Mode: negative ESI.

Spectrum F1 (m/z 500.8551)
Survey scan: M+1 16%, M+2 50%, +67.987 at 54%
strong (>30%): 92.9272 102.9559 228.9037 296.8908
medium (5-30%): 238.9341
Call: Likely inorganic or metal-containing ion. RT 19.9 min. CE 25.

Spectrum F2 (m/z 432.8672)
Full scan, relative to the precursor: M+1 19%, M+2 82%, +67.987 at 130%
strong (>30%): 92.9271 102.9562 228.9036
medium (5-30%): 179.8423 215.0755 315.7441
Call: Likely inorganic or metal-containing ion. RT 19.9 min. CE 25.

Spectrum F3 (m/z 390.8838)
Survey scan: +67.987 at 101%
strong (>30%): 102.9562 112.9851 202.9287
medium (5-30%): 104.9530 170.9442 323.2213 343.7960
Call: Likely inorganic or metal-containing ion. RT 19.9 min. CE 25.

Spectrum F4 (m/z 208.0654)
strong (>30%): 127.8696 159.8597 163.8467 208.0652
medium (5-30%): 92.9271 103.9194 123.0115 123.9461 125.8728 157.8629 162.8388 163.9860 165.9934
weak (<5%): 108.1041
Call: Likely inorganic or metal-containing ion. The spectrum may be mixed. RT 19.9 min. CE 25.

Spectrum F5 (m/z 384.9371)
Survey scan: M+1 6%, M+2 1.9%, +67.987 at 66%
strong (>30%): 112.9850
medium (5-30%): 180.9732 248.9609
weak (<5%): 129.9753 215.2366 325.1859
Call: Probably not a sample metabolite as such: salt cluster ion, C6O6F9Na2-. RT 19.9 min. CE 25.

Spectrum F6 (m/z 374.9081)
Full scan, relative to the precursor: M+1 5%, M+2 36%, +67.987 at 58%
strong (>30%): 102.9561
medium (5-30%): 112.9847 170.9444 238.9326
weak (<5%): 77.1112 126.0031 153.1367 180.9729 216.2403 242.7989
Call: Probably not a sample metabolite as such: salt cluster ion, C5H5O10ClNa5-. RT 19.9 min. CE 25.

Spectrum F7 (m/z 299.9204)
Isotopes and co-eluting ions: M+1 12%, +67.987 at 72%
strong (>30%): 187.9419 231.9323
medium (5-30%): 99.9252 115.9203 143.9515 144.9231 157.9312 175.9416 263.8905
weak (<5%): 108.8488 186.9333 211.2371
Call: Likely inorganic or metal-containing ion. RT 19.9 min. CE 25.

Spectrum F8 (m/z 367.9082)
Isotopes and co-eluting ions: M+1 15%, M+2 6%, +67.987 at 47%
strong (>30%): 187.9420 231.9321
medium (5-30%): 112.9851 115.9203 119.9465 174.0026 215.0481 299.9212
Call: Likely inorganic or metal-containing ion. RT 19.9 min. CE 25.

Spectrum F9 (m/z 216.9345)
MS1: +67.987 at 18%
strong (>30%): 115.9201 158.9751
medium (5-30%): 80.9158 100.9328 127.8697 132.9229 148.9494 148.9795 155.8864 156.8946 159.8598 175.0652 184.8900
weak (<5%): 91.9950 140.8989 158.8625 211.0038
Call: Likely inorganic or metal-containing ion. RT 19.9 min. CE 25.

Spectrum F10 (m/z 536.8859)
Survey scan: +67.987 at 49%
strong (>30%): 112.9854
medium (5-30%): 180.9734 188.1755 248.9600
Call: Likely inorganic or metal-containing ion. RT 19.9 min. CE 25.

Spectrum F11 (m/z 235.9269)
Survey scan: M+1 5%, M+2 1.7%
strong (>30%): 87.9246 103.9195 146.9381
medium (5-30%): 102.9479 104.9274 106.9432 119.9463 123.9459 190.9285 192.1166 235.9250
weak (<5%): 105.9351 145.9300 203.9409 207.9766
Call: Likely inorganic or metal-containing ion. RT 20.0 min. CE 25.

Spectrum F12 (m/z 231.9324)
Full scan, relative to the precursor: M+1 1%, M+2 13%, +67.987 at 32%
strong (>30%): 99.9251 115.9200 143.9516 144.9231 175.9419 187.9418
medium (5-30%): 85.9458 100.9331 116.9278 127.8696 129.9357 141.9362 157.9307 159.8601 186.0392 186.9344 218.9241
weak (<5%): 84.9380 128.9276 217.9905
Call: Likely inorganic or metal-containing ion. RT 20.0 min. CE 25.

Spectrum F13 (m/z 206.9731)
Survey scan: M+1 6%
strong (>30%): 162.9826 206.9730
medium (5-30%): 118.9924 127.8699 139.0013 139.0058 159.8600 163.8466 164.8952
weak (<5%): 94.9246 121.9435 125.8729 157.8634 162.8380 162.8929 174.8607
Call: Likely inorganic or metal-containing ion. RT 20.0 min. CE 25.

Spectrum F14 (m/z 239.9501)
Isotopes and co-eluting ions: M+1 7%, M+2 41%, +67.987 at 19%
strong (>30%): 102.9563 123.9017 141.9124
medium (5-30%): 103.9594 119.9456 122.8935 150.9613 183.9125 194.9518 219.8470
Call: Likely inorganic or metal-containing ion. RT 20.0 min. CE 25.

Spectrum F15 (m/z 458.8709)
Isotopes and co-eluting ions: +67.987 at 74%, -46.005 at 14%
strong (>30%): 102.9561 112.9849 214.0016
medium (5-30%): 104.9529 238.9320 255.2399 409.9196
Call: Likely inorganic or metal-containing ion. RT 20.0 min. CE 25.

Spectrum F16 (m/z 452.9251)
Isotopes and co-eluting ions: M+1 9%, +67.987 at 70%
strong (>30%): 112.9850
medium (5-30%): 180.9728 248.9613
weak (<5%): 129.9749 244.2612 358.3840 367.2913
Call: Likely inorganic or metal-containing ion. RT 20.0 min. CE 25.

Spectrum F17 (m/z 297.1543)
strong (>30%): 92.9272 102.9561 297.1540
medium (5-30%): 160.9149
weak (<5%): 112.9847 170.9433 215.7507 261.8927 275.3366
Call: Likely inorganic or metal-containing ion. The spectrum may be mixed. RT 20.0 min. CE 25.

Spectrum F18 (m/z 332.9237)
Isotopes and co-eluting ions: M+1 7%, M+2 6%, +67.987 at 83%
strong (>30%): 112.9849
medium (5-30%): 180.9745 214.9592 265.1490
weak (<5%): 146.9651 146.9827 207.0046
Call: Likely inorganic or metal-containing ion. RT 20.0 min. CE 25.

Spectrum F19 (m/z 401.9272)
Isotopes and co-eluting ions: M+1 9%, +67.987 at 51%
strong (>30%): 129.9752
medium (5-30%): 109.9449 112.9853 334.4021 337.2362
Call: Probably not a sample metabolite as such: salt cluster ion, C5H5NO13Na5-. RT 20.0 min. CE 25.

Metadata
Source: Homo sapiens
Acquired on: ABI Sciex 6600 TripleTOF
Genotype: wild type
Material: Cultured cells
Strain: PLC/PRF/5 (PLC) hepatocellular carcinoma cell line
Sample: chromatography: HILIC; ACQUITY UPLC BEH Amide (100 x 2.1mm,1.7um)
Project: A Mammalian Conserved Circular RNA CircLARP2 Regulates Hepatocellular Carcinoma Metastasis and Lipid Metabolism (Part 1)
